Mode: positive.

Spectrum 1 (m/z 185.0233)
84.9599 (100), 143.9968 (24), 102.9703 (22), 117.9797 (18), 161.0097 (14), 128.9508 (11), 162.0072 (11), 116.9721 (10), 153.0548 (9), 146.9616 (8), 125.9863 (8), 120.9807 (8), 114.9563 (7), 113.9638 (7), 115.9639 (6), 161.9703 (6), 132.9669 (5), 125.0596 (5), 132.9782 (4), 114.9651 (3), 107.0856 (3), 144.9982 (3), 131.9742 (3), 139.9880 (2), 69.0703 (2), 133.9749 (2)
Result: Reads as inorganic or metal-containing ion. (p = 0.80). Eluted at 0.3 min.

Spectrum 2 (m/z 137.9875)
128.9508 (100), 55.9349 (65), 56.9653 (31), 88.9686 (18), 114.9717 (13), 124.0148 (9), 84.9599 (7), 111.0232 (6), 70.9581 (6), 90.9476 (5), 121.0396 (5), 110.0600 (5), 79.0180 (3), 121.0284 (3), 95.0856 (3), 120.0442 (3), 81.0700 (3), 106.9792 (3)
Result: Reads as inorganic or metal-containing ion. (p = 0.80). Eluted at 0.4 min.

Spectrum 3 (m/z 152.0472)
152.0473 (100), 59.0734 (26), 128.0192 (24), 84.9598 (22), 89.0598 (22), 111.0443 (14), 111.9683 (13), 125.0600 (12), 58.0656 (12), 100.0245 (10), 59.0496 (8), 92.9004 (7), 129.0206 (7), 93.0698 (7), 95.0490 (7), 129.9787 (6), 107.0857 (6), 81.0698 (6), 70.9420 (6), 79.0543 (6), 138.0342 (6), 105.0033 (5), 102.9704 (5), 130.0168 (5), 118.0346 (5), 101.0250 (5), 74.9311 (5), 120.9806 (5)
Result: No annotation. Eluted at 0.4 min.

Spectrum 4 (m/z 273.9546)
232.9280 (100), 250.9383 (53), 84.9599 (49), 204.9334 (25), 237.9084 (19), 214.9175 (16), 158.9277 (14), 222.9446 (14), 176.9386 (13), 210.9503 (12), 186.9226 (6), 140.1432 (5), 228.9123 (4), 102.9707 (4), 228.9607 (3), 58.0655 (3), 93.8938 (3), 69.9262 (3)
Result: Reads as inorganic or metal-containing ion. (p = 0.80). Eluted at 0.4 min.

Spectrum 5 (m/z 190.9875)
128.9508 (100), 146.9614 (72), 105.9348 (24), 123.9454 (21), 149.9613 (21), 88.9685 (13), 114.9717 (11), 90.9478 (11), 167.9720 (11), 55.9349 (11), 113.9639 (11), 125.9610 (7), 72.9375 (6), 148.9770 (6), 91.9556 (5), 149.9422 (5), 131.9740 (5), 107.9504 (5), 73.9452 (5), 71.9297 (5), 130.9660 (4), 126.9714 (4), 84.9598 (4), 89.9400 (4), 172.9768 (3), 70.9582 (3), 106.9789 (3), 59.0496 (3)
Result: Reads as inorganic or metal-containing ion. (p = 0.80). Eluted at 0.4 min.

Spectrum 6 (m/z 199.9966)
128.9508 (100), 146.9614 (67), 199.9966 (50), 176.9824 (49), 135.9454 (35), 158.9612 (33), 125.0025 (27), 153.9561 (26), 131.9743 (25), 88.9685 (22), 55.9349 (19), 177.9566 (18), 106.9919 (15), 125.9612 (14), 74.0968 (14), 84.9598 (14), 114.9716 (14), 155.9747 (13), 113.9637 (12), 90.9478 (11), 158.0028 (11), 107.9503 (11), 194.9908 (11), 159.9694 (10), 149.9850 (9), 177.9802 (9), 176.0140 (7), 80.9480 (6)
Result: Reads as inorganic or metal-containing ion. (p = 0.80). Eluted at 0.4 min.

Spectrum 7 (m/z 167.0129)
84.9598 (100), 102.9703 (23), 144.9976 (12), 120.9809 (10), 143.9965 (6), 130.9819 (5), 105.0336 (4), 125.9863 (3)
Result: Reads as inorganic or metal-containing ion. (p = 0.80). Eluted at 0.5 min.

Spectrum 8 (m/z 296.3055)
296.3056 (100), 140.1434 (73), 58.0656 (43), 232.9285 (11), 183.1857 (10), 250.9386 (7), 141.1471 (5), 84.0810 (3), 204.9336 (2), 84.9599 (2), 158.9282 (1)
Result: Main product ions: 140.1434 C9H18N+, 58.0656 C3H8N+. Tentative composition C18H38N3+. (p = 0.68). Eluted at 0.5 min.

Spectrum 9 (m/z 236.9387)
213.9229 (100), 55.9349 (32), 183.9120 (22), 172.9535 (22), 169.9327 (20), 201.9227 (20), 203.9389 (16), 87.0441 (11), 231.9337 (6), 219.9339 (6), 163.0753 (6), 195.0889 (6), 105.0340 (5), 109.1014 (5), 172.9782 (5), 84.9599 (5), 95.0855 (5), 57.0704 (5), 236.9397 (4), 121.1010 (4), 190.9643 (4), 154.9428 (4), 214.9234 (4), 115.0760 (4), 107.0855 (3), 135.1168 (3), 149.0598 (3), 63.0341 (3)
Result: Reads as inorganic or metal-containing ion. (p = 0.80). Eluted at 0.5 min.

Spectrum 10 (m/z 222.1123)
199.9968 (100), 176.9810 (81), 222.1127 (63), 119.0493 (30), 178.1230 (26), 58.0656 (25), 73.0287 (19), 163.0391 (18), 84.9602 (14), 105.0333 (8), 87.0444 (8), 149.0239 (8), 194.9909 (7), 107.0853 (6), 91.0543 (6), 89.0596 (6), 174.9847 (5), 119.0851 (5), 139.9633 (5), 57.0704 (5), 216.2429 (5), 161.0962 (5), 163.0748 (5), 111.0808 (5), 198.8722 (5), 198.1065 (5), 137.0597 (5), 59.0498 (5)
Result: Losses from the precursor: CO2 to 178.1230, C3H9N to 163.0391. Tentative composition C12H16NO3+. A better scan would help confirm this. Much of the strong signal is not assigned to this ion. Eluted at 0.5 min.

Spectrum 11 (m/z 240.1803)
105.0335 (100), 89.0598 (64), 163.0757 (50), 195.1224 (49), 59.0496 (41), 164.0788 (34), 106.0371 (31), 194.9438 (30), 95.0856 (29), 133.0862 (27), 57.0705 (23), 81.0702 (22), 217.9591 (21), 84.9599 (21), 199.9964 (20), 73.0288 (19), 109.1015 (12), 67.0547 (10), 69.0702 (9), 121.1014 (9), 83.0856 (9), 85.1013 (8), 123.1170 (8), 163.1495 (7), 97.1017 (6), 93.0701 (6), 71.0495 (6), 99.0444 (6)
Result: Losses from the precursor: C2H7N to 195.1224. Assigned ions: 195.1224 C8H19O5+, 89.0598 C4H9O2+. Tentative composition C10H26NO5+. Eluted at 0.5 min.

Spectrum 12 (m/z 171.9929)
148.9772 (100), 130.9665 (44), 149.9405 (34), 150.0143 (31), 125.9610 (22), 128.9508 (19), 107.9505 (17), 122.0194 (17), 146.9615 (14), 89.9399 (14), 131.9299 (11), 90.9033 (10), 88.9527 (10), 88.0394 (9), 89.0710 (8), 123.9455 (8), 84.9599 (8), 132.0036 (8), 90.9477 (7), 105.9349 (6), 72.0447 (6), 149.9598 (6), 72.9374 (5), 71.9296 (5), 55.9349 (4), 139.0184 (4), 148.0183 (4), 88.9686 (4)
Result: Reads as inorganic or metal-containing ion. (p = 0.80). Eluted at 0.5 min.

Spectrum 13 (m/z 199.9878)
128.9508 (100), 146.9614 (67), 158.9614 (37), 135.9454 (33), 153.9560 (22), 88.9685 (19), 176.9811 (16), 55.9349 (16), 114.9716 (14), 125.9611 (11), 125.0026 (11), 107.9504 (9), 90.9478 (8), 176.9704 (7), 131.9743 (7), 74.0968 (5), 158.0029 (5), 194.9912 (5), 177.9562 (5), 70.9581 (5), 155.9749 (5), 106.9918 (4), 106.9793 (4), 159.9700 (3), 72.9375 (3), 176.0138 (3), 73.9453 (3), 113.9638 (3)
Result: Reads as inorganic or metal-containing ion. (p = 0.80). Eluted at 0.6 min.

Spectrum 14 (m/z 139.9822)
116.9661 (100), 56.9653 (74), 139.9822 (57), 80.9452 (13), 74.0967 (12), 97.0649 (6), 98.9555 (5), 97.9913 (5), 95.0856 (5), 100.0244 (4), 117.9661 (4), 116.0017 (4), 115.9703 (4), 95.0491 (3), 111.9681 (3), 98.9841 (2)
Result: Reads as inorganic or metal-containing ion. (p = 0.80). Eluted at 0.6 min.

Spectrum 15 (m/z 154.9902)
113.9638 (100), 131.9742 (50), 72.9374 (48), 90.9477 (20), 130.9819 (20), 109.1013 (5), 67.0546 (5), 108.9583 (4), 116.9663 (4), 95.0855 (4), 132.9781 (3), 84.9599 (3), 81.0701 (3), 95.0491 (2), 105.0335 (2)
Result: Reads as inorganic or metal-containing ion. (p = 0.80). Eluted at 0.6 min.

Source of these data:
Acquired on: Q Exactive
Run type: blank
Method: C18 RP-UHPLC Q Exactive positive mode
Tags: Metabolomics, Leptospira
